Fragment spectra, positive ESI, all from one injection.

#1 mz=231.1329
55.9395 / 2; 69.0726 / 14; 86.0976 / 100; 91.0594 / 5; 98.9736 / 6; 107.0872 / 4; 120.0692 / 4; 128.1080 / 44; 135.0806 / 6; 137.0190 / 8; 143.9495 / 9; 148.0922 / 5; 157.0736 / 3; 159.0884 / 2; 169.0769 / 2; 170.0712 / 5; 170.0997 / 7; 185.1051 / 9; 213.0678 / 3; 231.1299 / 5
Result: By mass alone: 86.0976 C5H12N+. Tentative formulas, best first: C10H19N2O4+ 0.28. Retention 4.4 min.

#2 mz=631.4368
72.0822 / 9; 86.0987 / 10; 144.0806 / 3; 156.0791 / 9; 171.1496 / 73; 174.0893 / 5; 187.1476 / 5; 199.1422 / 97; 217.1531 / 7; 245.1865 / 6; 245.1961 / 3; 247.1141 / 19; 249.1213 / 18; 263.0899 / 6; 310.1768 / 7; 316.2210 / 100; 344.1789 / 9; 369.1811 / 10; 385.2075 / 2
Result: Best ion formula, uncertain: C30H59N6O8+. This ion alone may not settle the call. Retention 4.4 min.
Assigned peaks: 344.1789 C10H26N5O8+; 310.1768 C15H24N3O4+; 247.1141 C7H15N6O4+; 245.1865 C12H25N2O3+; 187.1476 C14H19+; 171.1496 C9H19N2O+

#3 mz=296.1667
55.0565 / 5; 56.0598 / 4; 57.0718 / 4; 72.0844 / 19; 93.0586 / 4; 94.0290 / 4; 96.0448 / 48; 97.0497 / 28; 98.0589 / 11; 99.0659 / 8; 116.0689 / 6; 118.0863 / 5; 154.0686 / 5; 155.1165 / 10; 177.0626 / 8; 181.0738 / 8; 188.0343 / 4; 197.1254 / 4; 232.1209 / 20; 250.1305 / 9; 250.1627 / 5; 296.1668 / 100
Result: By mass alone: 118.0863 C5H12NO2+, 99.0659 C3H7N4+. Retention 4.5 min.

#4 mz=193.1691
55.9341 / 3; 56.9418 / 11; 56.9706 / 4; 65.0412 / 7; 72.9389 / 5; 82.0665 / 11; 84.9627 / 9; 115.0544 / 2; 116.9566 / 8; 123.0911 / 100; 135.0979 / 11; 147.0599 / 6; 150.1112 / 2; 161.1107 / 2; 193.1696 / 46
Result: Ion C12H21N2+, likely [M+H]+ of C12H20N2; structure open. Retention 4.4 min.
Assigned peaks: 193.1696 precursor; 123.0911 C7H11N2+

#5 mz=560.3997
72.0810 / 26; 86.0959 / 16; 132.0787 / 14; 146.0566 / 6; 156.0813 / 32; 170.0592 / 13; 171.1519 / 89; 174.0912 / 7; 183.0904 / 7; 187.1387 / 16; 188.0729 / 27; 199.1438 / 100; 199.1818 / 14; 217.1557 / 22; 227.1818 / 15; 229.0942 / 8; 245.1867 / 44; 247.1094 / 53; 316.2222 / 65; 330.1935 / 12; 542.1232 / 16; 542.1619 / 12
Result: By mass alone: 156.0813 C11H10N+, 86.0959 C5H12N+, 72.0810 C4H10N+. Retention 4.5 min.

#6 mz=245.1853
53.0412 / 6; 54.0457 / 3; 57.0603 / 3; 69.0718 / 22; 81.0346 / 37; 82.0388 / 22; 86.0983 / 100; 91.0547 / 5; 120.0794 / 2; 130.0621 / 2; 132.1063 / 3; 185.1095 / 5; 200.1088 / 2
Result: Ion formula C12H25N2O3+; adduct and structure open. This scan alone may not settle the call. Some main peaks are unassigned, so the spectrum may be mixed. Retention 4.5 min.

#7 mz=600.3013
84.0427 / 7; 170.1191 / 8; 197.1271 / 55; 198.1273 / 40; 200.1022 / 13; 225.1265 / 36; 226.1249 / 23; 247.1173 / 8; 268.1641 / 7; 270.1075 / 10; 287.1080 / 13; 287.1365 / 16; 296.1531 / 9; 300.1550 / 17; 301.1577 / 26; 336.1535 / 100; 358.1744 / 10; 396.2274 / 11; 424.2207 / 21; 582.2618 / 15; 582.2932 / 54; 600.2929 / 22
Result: Neutral losses: H2O to 582.2932. Retention 4.5 min.

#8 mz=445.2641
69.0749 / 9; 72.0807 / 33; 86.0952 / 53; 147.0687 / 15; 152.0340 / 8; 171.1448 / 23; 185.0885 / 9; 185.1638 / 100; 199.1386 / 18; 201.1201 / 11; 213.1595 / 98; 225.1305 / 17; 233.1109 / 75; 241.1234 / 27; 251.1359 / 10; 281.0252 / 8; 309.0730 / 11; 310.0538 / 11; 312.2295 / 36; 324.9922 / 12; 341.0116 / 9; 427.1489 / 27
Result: Best ion formula, uncertain: C20H37N4O7+. Retention 4.4 min.
Assigned peaks: 312.2295 C16H30N3O3+; 251.1359 C8H19N4O5+; 241.1234 C16H17O2+; 213.1595 C11H21N2O2+; 185.1638 C10H21N2O+; 152.0340 C7H6NO3+; 147.0687 C9H9NO+•; 72.0807 C4H10N+

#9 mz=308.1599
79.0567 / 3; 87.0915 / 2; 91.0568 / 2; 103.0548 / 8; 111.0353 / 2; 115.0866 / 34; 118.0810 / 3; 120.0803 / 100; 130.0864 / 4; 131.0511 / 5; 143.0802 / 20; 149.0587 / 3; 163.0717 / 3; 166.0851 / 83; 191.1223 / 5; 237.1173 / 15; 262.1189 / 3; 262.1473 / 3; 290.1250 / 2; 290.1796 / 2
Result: Ion C15H22N3O4+, likely [M+H]+ of C15H21N3O4; structure open. This scan alone may not settle the call. Retention 4.4 min.
Assigned peaks: 130.0864 C6H12NO2+; 120.0803 C8H10N+; 115.0866 C5H11N2O+; 103.0548 C8H7+

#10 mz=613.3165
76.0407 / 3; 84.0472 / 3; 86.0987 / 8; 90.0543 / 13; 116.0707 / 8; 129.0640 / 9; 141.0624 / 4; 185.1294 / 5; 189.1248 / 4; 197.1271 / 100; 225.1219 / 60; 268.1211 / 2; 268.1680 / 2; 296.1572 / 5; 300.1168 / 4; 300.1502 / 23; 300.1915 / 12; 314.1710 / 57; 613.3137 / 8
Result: By mass alone: 116.0707 C5H10NO2+, 90.0543 C3H8NO2+. Retention 4.5 min.

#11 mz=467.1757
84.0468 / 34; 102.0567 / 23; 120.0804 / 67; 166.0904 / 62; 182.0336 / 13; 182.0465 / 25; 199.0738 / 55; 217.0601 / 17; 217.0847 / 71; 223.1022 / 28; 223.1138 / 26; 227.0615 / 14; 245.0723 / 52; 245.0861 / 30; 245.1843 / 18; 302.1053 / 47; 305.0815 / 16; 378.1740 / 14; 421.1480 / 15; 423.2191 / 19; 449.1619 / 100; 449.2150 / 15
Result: By mass alone: 120.0804 C8H10N+. Retention 4.4 min.

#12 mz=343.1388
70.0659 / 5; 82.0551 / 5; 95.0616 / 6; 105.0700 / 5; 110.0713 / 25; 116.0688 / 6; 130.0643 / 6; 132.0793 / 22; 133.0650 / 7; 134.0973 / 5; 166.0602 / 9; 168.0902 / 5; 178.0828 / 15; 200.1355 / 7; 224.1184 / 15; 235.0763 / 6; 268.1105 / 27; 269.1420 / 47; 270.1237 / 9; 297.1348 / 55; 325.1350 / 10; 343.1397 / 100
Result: Ion C17H19N4O4+, likely [M+H]+ of C17H18N4O4; structure open. Retention 4.4 min.
Assigned peaks: 343.1397 precursor; 297.1348 C16H17N4O2+; 270.1237 C15H16N3O2+; 224.1184 C14H14N3+; 178.0828 C5H12N3O4+; 166.0602 C7H8N3O2+; 134.0973 C9H12N+; 133.0650 C9H9O+; 130.0643 C9H8N+; 110.0713 C5H8N3+; 105.0700 C8H9+; 70.0659 C4H8N+

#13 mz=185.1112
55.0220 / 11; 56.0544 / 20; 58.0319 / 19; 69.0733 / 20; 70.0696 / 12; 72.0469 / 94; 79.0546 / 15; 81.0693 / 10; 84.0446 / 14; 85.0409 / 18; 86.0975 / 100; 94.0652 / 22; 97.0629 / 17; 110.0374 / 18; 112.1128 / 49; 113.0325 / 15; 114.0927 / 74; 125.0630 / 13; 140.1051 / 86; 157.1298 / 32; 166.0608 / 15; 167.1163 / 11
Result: By mass alone: 112.1128 C7H14N+, 94.0652 C6H8N+, 86.0975 C5H12N+, 81.0693 C6H9+, 79.0546 C6H7+. Retention 4.5 min.

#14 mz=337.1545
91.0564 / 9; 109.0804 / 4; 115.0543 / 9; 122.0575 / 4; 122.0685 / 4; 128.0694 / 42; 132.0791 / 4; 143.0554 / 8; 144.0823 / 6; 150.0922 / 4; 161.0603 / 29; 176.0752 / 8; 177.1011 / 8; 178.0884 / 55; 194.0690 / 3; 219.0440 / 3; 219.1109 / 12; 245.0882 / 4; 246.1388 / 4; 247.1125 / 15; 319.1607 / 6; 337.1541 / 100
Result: By mass alone: 150.0922 C9H12NO+, 115.0543 C9H7+. Retention 4.5 min.

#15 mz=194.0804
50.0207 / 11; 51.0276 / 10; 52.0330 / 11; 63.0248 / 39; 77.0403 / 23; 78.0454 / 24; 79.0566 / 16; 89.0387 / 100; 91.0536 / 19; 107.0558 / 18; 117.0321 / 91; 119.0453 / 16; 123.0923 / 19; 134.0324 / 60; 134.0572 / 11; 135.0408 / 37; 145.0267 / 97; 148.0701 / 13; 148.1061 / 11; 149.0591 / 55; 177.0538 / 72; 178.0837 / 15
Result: Best ion formula, uncertain: C10H12NO3+. This spectrum alone may not be enough to confirm it. Some main peaks are unassigned, so the spectrum may be mixed. Retention 4.4 min.

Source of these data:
Source given for the study: vinegar
MS platform: Agilent 5977B,  TripleTOF5600
Sample metadata: material: commercial vinegar
Title: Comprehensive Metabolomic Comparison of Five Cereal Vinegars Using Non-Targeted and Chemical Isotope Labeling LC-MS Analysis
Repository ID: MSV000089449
